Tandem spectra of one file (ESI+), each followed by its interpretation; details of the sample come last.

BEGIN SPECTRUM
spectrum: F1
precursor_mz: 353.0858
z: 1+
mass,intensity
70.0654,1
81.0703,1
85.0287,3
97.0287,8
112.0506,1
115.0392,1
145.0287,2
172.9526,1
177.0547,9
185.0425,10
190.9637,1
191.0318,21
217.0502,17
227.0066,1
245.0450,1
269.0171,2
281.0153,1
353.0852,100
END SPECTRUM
Neutral losses: C6H10O5 to 191.0318, C6H8O6 to 177.0547. Fragments with one fitting formula: 115.0392 C5H7O3+, 97.0287 C5H5O2+, 85.0287 C4H5O2+. Ranked ion formulas (unconfirmed): C10H18N4O8P+ (91% of fragment height); C15H14N4NaO5+ (91% of fragment height). Eluted at 4.7 min.

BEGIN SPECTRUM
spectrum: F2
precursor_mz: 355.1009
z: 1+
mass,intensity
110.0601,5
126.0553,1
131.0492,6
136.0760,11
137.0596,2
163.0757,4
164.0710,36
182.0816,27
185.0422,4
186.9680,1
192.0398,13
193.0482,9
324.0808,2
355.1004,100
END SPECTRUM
C14H20NaO9+; most likely C14H20O9 as [M+Na]+. No structure assigned. Eluted at 5.9 min.

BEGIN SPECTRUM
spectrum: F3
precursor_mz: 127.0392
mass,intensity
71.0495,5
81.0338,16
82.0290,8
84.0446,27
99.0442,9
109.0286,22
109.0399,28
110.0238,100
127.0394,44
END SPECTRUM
Ion formula C6H7O3+; adduct and structure open. Eluted at 5.6 min.

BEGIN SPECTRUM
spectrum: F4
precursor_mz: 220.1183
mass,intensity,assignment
84.0447,6,C4H6NO+
85.0650,100,C5H9O+
86.0602,14,C4H8NO+
90.0551,61,C3H8NO2+
114.0551,15,C5H8NO2+
116.0343,6,C4H6NO3+ (piece *C(=O)NCCC(=O)O)
124.0758,8,C7H10NO+ (C2H8O4 lost)
128.0708,16,C6H10NO2+ (C3H8O3 lost)
132.0657,60,C5H10NO3+ (C4H8O2 lost)
142.0865,15,C7H12NO2+ (C2H6O3 lost)
156.0657,6,C7H10NO3+ (C2H8O2 lost)
160.0607,11,C6H10NO4+ (C3H8O lost)
174.0767,16,C7H12NO4+ (C2H6O lost)
184.0971,23,C9H14NO3+ (2 H2O lost)
192.0658,6,
196.9329,8,
202.1075,59,C9H16NO4+ (H2O lost)
220.1185,18,C9H18NO5+ (precursor)
END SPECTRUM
Likely pantothenic acid, CC(C)(CO)C(O)C(=O)NCCC(=O)O (C9H17NO5, [M+H]+). Eluted at 4.1 min.
Candidates for C9H17NO5 [M+H]+, with the chance of each: pantothenic acid, CC(C)(CO)C(O)C(=O)NCCC(=O)O: 78%; other: 22%

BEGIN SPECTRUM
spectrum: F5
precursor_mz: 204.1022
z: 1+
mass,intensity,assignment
84.0446,18,C4H6NO+
85.0287,5,C4H5O2+
96.0445,4,C5H6NO+
97.0286,4,
114.0551,6,C5H8NO2+ (C7H6 lost)
119.0493,7,C8H7O+ (C4H7NO lost)
126.0550,10,C6H8NO2+ (C6H6 lost)
138.0552,6,C7H8NO2+ (C5H6 lost)
147.0443,100,C9H7O2+ (C3H7N lost)
160.0758,4,C10H10NO+ (C2H4O lost)
204.1023,63,C12H14NO2+ (precursor)
END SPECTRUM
Tentatively N-cyclopropyl-3-(4-hydroxyphenyl)prop-2-enamide, O=C(C=Cc1ccc(O)cc1)NC1CC1 or a related isomer (C12H13NO2, [M+H]+). Eluted at 5.5 min.
Candidates for C12H13NO2 [M+H]+, with the chance of each: N-cyclopropyl-3-(4-hydroxyphenyl)prop-2-enamide, O=C(C=Cc1ccc(O)cc1)NC1CC1: 42%; 3-(4-hydroxyphenyl)-N-prop-2-enylprop-2-enamide, C=CCNC(=O)C=Cc1ccc(O)cc1: 23%; other: 35%

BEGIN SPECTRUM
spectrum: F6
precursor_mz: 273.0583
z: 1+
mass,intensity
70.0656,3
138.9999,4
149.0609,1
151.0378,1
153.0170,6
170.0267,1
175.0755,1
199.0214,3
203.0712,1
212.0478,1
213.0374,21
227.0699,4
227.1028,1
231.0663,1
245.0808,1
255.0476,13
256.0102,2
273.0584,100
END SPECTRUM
Neutral losses: H2O to 255.0476, C2H4O2 to 213.0374. Fragments with one fitting formula: 70.0656 C4H8N+. Eluted at 4.8 min.

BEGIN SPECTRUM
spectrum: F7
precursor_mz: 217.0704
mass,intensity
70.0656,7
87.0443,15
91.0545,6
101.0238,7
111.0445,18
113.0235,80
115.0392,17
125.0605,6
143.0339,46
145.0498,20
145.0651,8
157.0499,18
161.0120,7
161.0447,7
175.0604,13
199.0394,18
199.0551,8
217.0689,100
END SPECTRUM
Neutral losses: C2H2O to 175.0604, C2H4O2 to 157.0499. Ranked ion formulas (unconfirmed): C9H13O6+ (73% of fragment height). Top candidate: [M+H]+ of C9H12O6. Under C9H13O6+: assigned ions: 175.0604 C7H11O5+, 161.0447 C6H9O5+, 157.0499 C7H9O4+, 145.0498 C6H9O4+, 143.0339 C6H7O4+, 125.0605 C7H9O2+, 115.0392 C5H7O3+, 113.0235 C5H5O3+, 111.0445 C6H7O2+, 101.0238 C4H5O3+, 91.0545 C7H7+, 87.0443 C4H7O2+. Eluted at 6.7 min.

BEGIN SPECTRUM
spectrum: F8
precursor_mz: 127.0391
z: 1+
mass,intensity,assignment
71.0496,12,C4H7O+ (C2O2 lost)
81.0338,34,C5H5O+ (CH2O2 lost)
81.0701,3,
82.0291,5,
83.0132,2,
83.0495,4,C5H7O+ (CO2 lost)
84.0447,17,
85.0286,4,C4H5O2+ (C2H2O lost)
95.0129,9,C5H3O2+ (CH4O lost)
97.0286,2,C5H5O2+ (CH2O lost)
99.0442,21,C5H7O2+ (CO lost)
109.0286,50,C6H5O2+ (H2O lost)
109.0399,18,
110.0239,62,
127.0393,100,C6H7O3+ (precursor)
END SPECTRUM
Ion formula C6H7O3+; adduct and structure open. Eluted at 4.6 min.

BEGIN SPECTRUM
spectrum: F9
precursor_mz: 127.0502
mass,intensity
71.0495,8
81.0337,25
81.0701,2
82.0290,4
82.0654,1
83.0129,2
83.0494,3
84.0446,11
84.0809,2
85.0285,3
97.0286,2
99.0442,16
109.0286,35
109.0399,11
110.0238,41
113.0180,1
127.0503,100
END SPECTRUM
Likely Thymine, Cc1cnc(O)nc1O (C5H6N2O2, [M+H]+). Eluted at 3.9 min.

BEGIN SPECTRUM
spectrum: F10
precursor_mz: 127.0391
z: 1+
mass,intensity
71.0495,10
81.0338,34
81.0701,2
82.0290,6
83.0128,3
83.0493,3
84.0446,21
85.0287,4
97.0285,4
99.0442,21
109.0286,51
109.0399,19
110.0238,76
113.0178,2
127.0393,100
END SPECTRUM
Ion formula C6H7O3+; adduct and structure open. Eluted at 4.2 min.

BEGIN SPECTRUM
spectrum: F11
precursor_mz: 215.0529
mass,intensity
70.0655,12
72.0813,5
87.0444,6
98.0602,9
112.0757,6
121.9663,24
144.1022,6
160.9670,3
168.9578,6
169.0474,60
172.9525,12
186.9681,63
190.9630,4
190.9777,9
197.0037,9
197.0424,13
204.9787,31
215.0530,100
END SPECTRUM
Neutral losses: H2O to 197.0424, CH2O2 to 169.0474. Fragments with one fitting formula: 87.0444 C4H7O2+. Eluted at 5.4 min.

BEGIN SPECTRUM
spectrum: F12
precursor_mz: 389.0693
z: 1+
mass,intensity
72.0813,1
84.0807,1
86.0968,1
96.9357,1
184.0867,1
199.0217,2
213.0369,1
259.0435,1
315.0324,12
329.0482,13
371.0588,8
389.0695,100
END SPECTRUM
Neutral losses: H2O to 371.0588, C2H4O2 to 329.0482, C6H8O6 to 213.0369. Fragments with one fitting formula: 86.0968 C5H12N+, 84.0807 C5H10N+. Eluted at 4.5 min.

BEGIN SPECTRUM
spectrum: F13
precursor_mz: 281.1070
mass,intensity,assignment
81.0449,4,C4H5N2+
105.0700,5,C8H9+
107.0492,15,C7H7O+
122.0714,10,C6H8N3+
123.0792,41,C6H9N3+•
133.0649,13,C9H9O+
134.0602,85,C8H8NO+
147.0441,7,C9H7O2+
148.0760,9,C9H10NO+
165.0775,4,
176.0709,19,C10H10NO2+
235.1444,100,
281.1069,29,C12H17N4O2S+ (precursor)
END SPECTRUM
Ion formula probably C12H17N4O2S+. This scan alone may not settle the call. Eluted at 5.1 min.

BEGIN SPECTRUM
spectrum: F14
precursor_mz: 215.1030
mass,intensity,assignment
70.0655,47,C4H8N+
84.0446,5,C4H6NO+
100.0394,8,C4H6NO2+
113.0346,5,C4H5N2O2+
116.0707,100,C5H10NO2+ (C4H5NO2 lost)
173.0924,11,C7H13N2O3+ (C2H2O lost)
END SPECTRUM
[M+H]+ of C9H14N2O4; probably 1-(2-acetamidoacetyl)pyrrolidine-2-carboxylic acid, CC(=O)NCC(=O)N1CCCC1C(=O)O or a near isomer. Eluted at 6.9 min.
Candidates for C9H14N2O4 [M+H]+, with the chance of each: 1-(2-acetamidoacetyl)pyrrolidine-2-carboxylic acid, CC(=O)NCC(=O)N1CCCC1C(=O)O: 77%; other: 23%

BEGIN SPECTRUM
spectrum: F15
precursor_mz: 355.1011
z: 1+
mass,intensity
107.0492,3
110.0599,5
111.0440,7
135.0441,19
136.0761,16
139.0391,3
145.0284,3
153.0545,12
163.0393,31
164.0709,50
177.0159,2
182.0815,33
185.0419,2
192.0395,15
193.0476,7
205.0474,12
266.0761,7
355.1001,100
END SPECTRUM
Neutral losses: C6H10O5 to 193.0476. Fragments with one fitting formula: 139.0391 C7H7O3+, 136.0761 C8H10NO+, 107.0492 C7H7O+. Commonly read as 136.0761 (tyrosine immonium), though other structures fit. Eluted at 6.7 min.

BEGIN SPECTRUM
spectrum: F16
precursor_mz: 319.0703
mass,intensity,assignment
73.0290,4,
75.0444,43,C3H7O2+
81.0338,14,C5H5O+
85.0287,19,C4H5O2+
93.0548,75,C3H9O3+
97.0286,12,C5H5O2+
99.0443,13,C5H7O2+
109.0286,33,C6H5O2+
110.0364,19,C6H6O2+•
123.0918,4,
127.0392,29,C6H7O3+
139.0371,4,
157.0476,100,
185.0426,20,
191.0013,26,C6H7O5S+
203.0529,26,
209.0115,6,C6H9O6S+
273.0947,52,
END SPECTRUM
Ion formula C9H19O10S+; adduct and structure open. Likely class: Glycerolipids. Eluted at 4.8 min.

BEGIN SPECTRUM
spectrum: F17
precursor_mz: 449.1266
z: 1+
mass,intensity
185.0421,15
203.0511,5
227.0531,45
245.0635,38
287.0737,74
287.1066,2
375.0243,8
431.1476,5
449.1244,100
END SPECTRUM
Neutral losses: C6H10O5 to 287.0737. Eluted at 5.1 min.

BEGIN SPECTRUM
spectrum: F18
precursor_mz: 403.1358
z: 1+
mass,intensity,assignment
97.0287,14,C5H5O2+
115.0392,15,C5H7O3+
123.0554,65,C6H7N2O+
124.0395,100,C6H6NO2+
148.0394,20,C8H6NO2+
162.0552,18,C9H8NO2+
164.0710,19,C9H10NO2+
206.0449,13,C10H8NO4+
208.0605,25,C10H10NO4+
254.0661,14,C11H12NO6+
255.0975,15,C11H15N2O5+
256.0821,27,C11H14NO6+
294.0974,24,C14H16NO6+
296.1121,24,C14H18NO6+
340.1033,33,C15H18NO8+ (CH5NO2 lost)
368.0983,98,C16H18NO9+ (H2O + NH3 lost)
385.1242,20,C16H21N2O9+ (H2O lost)
386.1095,23,C16H20NO10+ (NH3 lost)
END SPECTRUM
Ion formula probably C16H23N2O10+. Eluted at 6.0 min.

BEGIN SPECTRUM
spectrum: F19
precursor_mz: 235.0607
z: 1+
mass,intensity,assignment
105.0701,17,C8H9+
107.0495,9,C7H7O+
115.0545,5,C9H7+
117.0702,26,C9H9+
131.0493,10,C9H7O+
133.0651,100,C9H9O+
145.0651,75,C10H9O+ (C2H2O4 lost)
147.0443,6,C9H7O2+ (C3H4O3 lost)
155.0606,7,
161.0602,56,C10H9O2+ (C2H2O3 lost)
163.0759,9,C10H11O2+ (C2O3 lost)
171.0441,16,C11H7O2+ (CH2O2 + H2O lost)
173.0599,5,C11H9O2+ (CH2O3 lost)
189.0550,44,C11H9O3+ (CH2O2 lost)
199.0389,9,C12H7O3+ (2 H2O lost)
217.0500,7,C12H9O4+ (H2O lost)
218.0816,5,
235.0604,64,C12H11O5+ (precursor)
END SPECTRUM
C12H11O5+; most likely C12H10O5 as [M+H]+. No structure assigned. Eluted at 6.5 min.

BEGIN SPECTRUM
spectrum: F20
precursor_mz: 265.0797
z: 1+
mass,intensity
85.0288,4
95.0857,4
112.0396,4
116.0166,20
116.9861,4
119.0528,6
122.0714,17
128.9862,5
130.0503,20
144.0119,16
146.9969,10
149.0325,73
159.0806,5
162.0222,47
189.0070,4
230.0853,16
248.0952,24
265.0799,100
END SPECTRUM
Tentatively Thymidine, Cc1cn(C2CC(O)C(CO)O2)c(=O)[nH]c1=O or a related isomer (C10H14N2O5, [M+Na]+). Eluted at 4.6 min.

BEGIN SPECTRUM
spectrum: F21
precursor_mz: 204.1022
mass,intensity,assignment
84.0446,12,C4H6NO+
96.0445,4,
114.0552,4,C5H8NO2+ (C7H6 lost)
119.0494,5,C8H7O+ (C4H7NO lost)
126.0551,9,C6H8NO2+ (C6H6 lost)
138.0552,7,C7H8NO2+ (C5H6 lost)
147.0443,100,C9H7O2+ (C3H7N lost)
186.0584,4,
204.1025,63,C12H14NO2+ (precursor)
END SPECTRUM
Tentatively N-cyclopropyl-3-(4-hydroxyphenyl)prop-2-enamide, O=C(C=Cc1ccc(O)cc1)NC1CC1 or a related isomer (C12H13NO2, [M+H]+). Eluted at 4.2 min.
Candidates for C12H13NO2 [M+H]+, with the chance of each: N-cyclopropyl-3-(4-hydroxyphenyl)prop-2-enamide, O=C(C=Cc1ccc(O)cc1)NC1CC1: 42%; 3-(4-hydroxyphenyl)-N-prop-2-enylprop-2-enamide, C=CCNC(=O)C=Cc1ccc(O)cc1: 23%; other: 35%

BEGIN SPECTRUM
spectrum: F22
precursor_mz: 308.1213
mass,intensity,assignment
81.0701,7,C6H9+
84.0447,10,C4H6NO+
84.0810,36,C5H10N+
85.0843,16,
95.0858,6,C7H11+
123.0531,9,C4H8N2NaO+
152.0324,6,C5H7NNaO3+
162.0528,18,C7H9NNaO2+
169.0589,9,C5H10N2NaO3+
180.0634,40,C7H11NNaO3+
215.1406,6,
216.1431,15,
243.1726,6,
244.1742,26,
247.1048,8,C11H16N2NaO3+ (CH3NO2 lost)
263.1000,38,C11H16N2NaO4+ (CH3NO lost)
291.0951,31,C12H16N2NaO5+ (NH3 lost)
308.1214,100,C12H19N3NaO5+ (precursor)
END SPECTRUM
Ion formula probably C12H19N3NaO5+. Eluted at 6.0 min.

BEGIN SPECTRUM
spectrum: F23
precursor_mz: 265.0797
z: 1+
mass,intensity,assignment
122.0717,2,
139.0371,6,C5H8NaO3+
146.9967,5,
149.0325,63,C5H6N2NaO2+
170.9975,2,
177.0075,2,
189.0549,2,
190.9776,7,
237.0300,5,
265.0800,100,C10H14N2NaO5+ (precursor)
END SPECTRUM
Tentatively Thymidine, Cc1cn(C2CC(O)C(CO)O2)c(=O)[nH]c1=O or a related isomer (C10H14N2O5, [M+Na]+). Eluted at 6.0 min.
Candidates for C10H14N2O5 [M+Na]+, with the chance of each: Thymidine, Cc1cn(C2CC(O)C(CO)O2)c(=O)[nH]c1=O: 32%; Cc1cn(C2OCC(O)C2CO)c(=O)nc1O: 8%; other: 60%

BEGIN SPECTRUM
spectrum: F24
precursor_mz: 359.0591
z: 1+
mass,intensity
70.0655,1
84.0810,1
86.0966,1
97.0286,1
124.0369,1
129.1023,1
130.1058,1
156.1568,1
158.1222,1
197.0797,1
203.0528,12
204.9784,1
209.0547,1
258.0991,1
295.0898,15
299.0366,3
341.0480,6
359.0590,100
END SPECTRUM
Neutral losses: H2O to 341.0480. Fragments with one fitting formula: 129.1023 C6H13N2O+, 97.0286 C5H5O2+, 86.0966 C5H12N+, 84.0810 C5H10N+, 70.0655 C4H8N+. Eluted at 5.9 min.

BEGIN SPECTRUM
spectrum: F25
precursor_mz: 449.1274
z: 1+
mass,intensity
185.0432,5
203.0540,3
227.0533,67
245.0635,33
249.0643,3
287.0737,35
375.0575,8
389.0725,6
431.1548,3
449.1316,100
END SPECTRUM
Neutral losses: C6H10O5 to 287.0737. Ranked ion formulas (unconfirmed): C23H21N4O4S+ (80% of fragment height). Eluted at 4.4 min.

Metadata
Species named by the depositors: Solanum lycopersicum
Instrument: Q Exactive
Preparation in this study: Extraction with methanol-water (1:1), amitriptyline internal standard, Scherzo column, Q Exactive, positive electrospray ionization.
Material: soil
Method: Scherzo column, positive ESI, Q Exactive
Extract: methanol-water (1:1)
Dataset: Tomato Endophyte Positive Mode
